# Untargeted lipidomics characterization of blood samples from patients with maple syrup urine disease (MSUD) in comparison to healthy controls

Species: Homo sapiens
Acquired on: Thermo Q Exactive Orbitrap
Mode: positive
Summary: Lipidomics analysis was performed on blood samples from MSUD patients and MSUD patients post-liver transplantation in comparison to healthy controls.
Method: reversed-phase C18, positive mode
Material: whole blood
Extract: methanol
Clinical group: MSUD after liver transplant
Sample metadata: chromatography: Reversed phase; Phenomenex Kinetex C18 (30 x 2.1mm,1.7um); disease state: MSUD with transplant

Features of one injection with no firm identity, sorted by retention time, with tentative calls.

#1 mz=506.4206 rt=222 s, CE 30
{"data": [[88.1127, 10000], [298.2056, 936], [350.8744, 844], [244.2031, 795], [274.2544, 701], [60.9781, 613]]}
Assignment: No confident match or formula.

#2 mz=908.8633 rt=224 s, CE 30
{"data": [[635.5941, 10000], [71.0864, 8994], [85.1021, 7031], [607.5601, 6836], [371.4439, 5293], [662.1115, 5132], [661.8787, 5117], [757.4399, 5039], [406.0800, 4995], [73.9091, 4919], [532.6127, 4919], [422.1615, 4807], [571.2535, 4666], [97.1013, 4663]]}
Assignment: The ion is C57H114NO6+.

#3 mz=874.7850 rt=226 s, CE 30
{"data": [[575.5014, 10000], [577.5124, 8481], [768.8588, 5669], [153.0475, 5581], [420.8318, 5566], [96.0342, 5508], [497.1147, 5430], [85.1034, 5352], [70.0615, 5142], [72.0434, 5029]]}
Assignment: Best ion formula, uncertain: C55H104NO6+. Some main peaks are unassigned, so the spectrum may be mixed.

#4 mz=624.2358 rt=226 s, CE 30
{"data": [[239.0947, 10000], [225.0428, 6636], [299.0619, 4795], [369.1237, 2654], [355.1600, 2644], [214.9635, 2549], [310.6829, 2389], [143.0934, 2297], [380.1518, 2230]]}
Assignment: Reads as siloxane background ion. This scan alone may not settle the call. Confidence 0.93.

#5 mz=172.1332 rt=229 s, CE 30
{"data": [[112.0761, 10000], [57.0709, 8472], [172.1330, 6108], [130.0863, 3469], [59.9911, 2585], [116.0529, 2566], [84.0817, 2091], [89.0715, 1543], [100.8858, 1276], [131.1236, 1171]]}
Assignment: Ion C9H18NO2+, likely [M+H]+ of C9H17NO2; structure open. Confidence 0.72. The spectrum may be mixed.
Peak formulas, by exact mass: 57.0709 C4H9+ loss of C5H9NO2; 84.0817 C5H10N+ loss of C4H8O2; 112.0761 C6H10NO+ loss of C3H8O; 130.0863 C6H12NO2+ loss of C3H6; 172.1330 C9H18NO2+ precursor

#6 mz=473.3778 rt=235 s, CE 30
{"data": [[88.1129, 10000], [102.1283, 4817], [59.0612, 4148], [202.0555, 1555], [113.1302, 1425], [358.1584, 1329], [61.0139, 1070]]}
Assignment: Unassigned.

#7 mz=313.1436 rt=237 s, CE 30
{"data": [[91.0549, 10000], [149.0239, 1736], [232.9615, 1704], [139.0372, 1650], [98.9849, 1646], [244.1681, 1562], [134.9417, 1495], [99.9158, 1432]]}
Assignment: Tentatively Benzyl butyl phthalate, CCCCOC(=O)c1ccccc1C(=O)OCc1ccccc1 or a related isomer (C19H20O4, [M+H]+). Class: Benzene and substituted derivatives. Confidence 0.64.
Candidates for C19H20O4 [M+H]+, with the chance of each: 64% Benzyl butyl phthalate, CCCCOC(=O)c1ccccc1C(=O)OCc1ccccc1; 36% not listed
Peak formulas, by exact mass: 91.0549 C7H7+; 149.0239 C8H5O3+ loss of C11H16O

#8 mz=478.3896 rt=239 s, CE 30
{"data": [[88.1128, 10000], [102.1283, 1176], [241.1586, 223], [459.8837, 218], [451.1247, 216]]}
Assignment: Best ion formula, uncertain: C29H52NO4+. Confidence 0.74.
Peak formulas, by exact mass: 88.1128 C5H14N+; 102.1283 C6H16N+

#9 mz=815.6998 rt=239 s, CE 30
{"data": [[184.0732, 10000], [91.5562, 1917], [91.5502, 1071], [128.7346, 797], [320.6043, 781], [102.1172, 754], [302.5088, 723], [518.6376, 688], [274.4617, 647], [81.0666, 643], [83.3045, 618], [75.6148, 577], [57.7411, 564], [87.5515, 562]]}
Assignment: Ion C47H96N2O6P+, likely [M+H]+ of C47H95N2O6P; structure open. Class: Sphingolipids. Confidence 0.89.
Peak formulas, by exact mass: 184.0732 C5H15NO4P+

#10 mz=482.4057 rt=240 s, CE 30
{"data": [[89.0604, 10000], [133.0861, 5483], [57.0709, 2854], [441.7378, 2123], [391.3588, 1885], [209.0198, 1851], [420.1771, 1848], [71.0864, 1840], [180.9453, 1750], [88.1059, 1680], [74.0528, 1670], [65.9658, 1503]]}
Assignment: Ion C25H56NO7+, likely [M+NH4]+ of C25H52O7; structure open. Class: Organooxygen compounds. This scan alone may not settle the call. Confidence 0.89.
Candidates for C25H52O7 [M+NH4]+, with the chance of each: 34% CCCCCCCCCCCCCOCCOCCOCCOCCOCCOCCO; 66% not listed
Peak formulas, by exact mass: 57.0709 C4H9+; 71.0864 C5H11+

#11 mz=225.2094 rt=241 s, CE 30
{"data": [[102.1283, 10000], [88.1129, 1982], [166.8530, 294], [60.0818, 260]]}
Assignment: Not annotated.

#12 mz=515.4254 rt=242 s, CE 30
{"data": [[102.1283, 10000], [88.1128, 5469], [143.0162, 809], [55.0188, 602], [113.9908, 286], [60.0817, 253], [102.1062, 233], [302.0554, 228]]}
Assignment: No annotation.

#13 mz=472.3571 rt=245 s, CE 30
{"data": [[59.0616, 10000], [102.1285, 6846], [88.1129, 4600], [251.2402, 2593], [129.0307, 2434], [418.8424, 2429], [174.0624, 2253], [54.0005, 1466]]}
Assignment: Not annotated.

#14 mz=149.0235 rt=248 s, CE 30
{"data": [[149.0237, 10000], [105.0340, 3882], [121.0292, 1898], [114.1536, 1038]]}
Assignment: Best ion formula, uncertain: C8H5O3+. Confidence 0.90.
Peak formulas, by exact mass: 105.0340 C7H5O+ loss of CO2; 121.0292 C7H5O2+ loss of CO; 149.0237 C8H5O3+ precursor

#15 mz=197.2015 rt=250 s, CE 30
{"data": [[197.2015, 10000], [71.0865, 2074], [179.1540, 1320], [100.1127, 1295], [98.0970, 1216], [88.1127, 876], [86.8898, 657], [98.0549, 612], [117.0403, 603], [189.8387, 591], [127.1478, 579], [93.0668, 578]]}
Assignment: Best ion formula, uncertain: C12H25N2+. This spectrum alone may not be enough to confirm it. Confidence 0.68.
Peak formulas, by exact mass: 71.0865 C5H11+ loss of C7H14N2; 88.1127 C5H14N+ loss of C7H11N; 98.0970 C6H12N+ loss of C6H13N; 100.1127 C6H14N+ loss of C6H11N; 127.1478 C9H19+ loss of C3H6N2; 197.2015 C12H25N2+ precursor

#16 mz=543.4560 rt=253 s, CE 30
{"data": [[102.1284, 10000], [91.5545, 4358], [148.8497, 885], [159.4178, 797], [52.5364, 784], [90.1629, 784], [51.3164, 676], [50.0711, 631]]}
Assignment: The ion is C27H63N2O8+. This ion alone may not settle the call. Confidence 0.97.
Peak formulas, by exact mass: 102.1284 C6H16N+

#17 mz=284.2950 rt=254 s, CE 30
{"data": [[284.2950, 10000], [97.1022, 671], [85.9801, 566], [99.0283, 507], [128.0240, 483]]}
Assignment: The ion is C18H38NO+.

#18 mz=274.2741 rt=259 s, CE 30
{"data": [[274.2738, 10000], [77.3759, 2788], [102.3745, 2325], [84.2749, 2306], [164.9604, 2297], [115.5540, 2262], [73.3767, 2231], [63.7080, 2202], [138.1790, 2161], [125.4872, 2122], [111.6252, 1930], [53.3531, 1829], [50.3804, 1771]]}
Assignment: Best ion formula, uncertain: C16H36NO2+. This ion alone may not settle the call. Some main peaks are unassigned, so the spectrum may be mixed.

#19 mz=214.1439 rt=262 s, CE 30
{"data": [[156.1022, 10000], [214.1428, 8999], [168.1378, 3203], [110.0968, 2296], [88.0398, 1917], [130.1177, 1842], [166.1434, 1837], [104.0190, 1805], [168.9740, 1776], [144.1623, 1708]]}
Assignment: Not annotated.

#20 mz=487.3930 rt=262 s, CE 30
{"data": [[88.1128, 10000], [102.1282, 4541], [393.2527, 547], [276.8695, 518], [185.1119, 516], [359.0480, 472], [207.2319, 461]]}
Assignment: Tentative formulas, best first: C27H55N2O3S+ (68% of fragment height).

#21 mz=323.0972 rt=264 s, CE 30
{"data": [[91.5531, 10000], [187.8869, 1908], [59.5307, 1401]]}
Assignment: Best ion formula, uncertain: C12H19O10+. This scan alone may not settle the call. Some main peaks are unassigned, so the spectrum may be mixed.

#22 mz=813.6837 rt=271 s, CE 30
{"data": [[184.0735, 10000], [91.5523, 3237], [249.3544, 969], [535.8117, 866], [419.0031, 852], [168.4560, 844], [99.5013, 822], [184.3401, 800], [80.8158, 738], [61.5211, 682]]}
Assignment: Likely the lipid SM 42:2;O2 (C47H93N2O6P, [M+H]+). Confidence 0.89.
Peak formulas, by exact mass: 184.0735 C5H15NO4P+

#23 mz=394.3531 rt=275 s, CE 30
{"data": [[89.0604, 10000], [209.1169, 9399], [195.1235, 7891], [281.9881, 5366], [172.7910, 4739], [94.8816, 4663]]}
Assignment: The ion is C21H48NO5+. This scan alone may not settle the call.

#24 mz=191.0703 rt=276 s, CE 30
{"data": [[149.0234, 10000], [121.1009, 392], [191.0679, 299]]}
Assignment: The ion is C11H11O3+. This scan alone may not settle the call. Confidence 0.94.
Candidates for C11H12O4 [M+H-H2O]+, with the chance of each: 19% 2-propoxycarbonylbenzoic acid, CCCOC(=O)c1ccccc1C(=O)O; 81% not listed
Peak formulas, by exact mass: 149.0234 C8H5O3+ loss of C3H6

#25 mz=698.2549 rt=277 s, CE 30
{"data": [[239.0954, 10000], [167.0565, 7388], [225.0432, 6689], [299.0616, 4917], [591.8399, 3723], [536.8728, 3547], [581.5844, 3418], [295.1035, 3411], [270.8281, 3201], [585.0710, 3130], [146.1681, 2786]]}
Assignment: Reads as siloxane background ion. This scan alone may not settle the call. Confidence 0.93.

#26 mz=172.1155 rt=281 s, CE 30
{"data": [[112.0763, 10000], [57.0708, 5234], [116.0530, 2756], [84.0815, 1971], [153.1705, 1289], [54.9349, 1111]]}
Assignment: Not annotated. The spectrum may be mixed.

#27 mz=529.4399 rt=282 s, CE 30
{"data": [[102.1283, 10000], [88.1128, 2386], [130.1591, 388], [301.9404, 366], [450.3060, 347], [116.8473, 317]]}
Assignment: Tentative formulas, best first: C30H61N2O3S+ (75% of fragment height).

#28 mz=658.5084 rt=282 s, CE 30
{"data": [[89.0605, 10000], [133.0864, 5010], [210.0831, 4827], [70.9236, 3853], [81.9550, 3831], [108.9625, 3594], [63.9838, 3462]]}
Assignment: Ion C33H72NO11+, likely [M+NH4]+ of C33H68O11; structure open.

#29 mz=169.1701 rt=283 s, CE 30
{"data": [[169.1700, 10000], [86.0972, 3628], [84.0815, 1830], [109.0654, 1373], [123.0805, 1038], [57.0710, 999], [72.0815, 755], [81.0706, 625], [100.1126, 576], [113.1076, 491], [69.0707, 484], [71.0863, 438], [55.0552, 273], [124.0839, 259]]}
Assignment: Ion C10H21N2+, likely [M+H]+ of C10H20N2; structure open. Confidence 0.73.
Peak formulas, by exact mass: 55.0552 C4H7+ loss of C6H14N2; 57.0710 C4H9+ loss of C6H12N2; 69.0707 C5H9+ loss of C5H12N2; 71.0863 C5H11+ loss of C5H10N2; 72.0815 C4H10N+ loss of C6H11N; 81.0706 C6H9+ loss of C4H12N2; 84.0815 C5H10N+ loss of C5H11N; 86.0972 C5H12N+ loss of C5H9N; 100.1126 C6H14N+ loss of C4H7N; 113.1076 C6H13N2+ loss of C4H8; 169.1700 C10H21N2+ precursor
